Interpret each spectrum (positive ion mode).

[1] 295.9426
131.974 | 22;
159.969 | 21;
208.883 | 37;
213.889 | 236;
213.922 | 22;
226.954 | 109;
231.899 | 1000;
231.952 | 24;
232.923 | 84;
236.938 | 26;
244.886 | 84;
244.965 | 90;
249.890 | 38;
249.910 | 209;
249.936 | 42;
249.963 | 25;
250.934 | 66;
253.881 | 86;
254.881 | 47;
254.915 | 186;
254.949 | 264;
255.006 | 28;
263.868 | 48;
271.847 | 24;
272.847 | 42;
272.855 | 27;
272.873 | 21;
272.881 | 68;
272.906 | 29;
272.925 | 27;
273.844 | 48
Likely inorganic or metal-containing ion. RT = 33.1 min

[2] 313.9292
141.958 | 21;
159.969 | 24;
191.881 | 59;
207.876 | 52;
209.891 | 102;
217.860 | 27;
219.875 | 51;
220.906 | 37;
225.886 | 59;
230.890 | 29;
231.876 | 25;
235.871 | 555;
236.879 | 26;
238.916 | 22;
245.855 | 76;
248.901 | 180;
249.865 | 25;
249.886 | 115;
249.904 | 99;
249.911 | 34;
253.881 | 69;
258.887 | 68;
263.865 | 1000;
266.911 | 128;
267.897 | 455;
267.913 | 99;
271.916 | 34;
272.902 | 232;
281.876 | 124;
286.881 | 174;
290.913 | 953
Likely inorganic or metal-containing ion. RT = 33.1 min

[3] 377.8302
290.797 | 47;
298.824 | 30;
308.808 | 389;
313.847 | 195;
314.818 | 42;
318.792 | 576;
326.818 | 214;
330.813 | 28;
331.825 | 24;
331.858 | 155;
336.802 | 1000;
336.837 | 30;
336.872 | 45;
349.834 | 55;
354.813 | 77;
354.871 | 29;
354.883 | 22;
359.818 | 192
Likely inorganic or metal-containing ion. RT = 33.1 min

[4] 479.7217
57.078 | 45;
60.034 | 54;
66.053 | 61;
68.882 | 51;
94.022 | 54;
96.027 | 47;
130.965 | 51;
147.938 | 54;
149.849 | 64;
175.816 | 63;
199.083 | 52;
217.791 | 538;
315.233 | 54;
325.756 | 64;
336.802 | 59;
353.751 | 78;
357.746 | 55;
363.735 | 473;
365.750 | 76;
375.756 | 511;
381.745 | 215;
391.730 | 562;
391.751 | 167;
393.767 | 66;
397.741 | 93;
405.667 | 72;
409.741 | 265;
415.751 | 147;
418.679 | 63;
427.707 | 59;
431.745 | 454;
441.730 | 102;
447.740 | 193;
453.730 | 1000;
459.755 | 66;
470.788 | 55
Likely inorganic or metal-containing ion. RT = 33.1 min

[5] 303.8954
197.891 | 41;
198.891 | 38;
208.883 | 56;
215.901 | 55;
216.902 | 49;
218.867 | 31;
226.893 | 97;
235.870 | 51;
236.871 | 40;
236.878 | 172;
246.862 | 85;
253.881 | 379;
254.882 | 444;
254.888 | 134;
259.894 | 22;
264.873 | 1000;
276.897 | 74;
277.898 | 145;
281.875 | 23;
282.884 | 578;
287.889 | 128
Likely inorganic or metal-containing ion. RT = 33.1 min

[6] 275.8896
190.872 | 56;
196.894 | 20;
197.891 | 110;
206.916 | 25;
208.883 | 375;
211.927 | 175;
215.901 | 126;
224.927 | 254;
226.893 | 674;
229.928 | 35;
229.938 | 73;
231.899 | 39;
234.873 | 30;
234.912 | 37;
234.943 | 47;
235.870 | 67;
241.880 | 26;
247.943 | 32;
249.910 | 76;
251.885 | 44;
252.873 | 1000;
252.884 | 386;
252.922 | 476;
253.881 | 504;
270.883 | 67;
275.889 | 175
Likely inorganic or metal-containing ion. RT = 33.1 min

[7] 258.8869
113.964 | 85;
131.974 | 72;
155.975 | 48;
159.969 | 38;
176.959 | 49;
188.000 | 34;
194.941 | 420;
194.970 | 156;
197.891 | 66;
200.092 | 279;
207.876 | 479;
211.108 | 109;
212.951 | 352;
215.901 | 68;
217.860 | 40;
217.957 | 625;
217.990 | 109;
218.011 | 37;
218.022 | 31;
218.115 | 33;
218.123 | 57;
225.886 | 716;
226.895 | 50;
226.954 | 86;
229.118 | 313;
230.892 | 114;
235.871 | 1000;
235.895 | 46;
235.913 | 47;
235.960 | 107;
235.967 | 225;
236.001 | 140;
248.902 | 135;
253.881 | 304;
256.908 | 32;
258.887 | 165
Likely inorganic or metal-containing ion. RT = 33.1 min

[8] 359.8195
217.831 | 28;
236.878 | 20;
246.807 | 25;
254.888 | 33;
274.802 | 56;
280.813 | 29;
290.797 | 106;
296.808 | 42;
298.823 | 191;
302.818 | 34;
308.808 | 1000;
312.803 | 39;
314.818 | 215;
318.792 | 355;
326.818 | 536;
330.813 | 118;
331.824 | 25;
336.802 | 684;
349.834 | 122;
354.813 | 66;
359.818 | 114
Likely inorganic or metal-containing ion. RT = 33.2 min

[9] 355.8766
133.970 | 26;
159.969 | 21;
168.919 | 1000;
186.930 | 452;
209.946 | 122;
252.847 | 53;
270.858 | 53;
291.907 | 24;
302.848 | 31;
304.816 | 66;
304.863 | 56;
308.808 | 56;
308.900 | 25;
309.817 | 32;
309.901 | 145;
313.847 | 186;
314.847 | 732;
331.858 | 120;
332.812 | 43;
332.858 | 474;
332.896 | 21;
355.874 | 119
Likely inorganic or metal-containing ion. RT = 33.2 min

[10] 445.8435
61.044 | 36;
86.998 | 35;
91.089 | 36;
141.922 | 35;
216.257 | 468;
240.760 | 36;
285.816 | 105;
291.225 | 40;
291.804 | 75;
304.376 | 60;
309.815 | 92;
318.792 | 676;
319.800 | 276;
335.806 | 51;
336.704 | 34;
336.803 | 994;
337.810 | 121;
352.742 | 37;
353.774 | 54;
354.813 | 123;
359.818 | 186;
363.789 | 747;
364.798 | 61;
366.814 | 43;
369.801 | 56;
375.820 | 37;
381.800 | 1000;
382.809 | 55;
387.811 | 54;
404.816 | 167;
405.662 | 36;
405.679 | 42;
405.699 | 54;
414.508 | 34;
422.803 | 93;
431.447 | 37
Likely inorganic or metal-containing ion. RT = 33.2 min

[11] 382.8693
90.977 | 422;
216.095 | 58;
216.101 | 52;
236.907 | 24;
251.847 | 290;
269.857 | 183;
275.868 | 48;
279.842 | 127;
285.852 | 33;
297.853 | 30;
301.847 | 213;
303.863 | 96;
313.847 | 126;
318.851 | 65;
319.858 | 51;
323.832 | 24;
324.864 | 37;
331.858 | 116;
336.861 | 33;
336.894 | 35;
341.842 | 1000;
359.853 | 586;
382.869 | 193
Likely inorganic or metal-containing ion. RT = 33.2 min

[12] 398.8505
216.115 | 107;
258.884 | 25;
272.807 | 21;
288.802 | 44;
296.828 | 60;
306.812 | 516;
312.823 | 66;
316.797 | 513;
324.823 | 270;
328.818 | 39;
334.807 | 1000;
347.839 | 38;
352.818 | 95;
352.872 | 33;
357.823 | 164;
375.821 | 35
Likely inorganic or metal-containing ion. RT = 33.2 min

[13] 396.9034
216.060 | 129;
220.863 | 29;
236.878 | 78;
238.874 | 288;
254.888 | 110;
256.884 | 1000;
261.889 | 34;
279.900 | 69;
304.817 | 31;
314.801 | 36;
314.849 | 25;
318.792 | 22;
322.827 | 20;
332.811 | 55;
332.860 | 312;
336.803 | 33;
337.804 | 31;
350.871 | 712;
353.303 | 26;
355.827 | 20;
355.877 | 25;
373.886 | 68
Likely inorganic or metal-containing ion. RT = 33.2 min

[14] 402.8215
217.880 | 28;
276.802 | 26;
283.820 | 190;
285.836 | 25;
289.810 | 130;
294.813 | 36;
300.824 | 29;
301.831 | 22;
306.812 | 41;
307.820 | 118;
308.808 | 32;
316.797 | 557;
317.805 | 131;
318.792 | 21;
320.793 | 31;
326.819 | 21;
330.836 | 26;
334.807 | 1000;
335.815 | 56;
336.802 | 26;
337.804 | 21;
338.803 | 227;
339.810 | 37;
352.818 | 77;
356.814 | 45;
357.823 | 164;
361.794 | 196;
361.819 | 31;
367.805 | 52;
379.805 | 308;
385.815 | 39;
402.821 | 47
Likely inorganic or metal-containing ion. RT = 33.2 min

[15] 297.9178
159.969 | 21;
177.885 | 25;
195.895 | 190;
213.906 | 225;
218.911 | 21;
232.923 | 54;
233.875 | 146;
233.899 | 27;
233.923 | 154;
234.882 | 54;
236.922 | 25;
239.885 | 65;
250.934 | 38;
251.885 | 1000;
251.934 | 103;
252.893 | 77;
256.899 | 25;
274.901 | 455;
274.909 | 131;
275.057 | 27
Likely inorganic or metal-containing ion. RT = 33.2 min

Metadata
Source: Euploea core
Mass spectrometer: Q Exactive
Study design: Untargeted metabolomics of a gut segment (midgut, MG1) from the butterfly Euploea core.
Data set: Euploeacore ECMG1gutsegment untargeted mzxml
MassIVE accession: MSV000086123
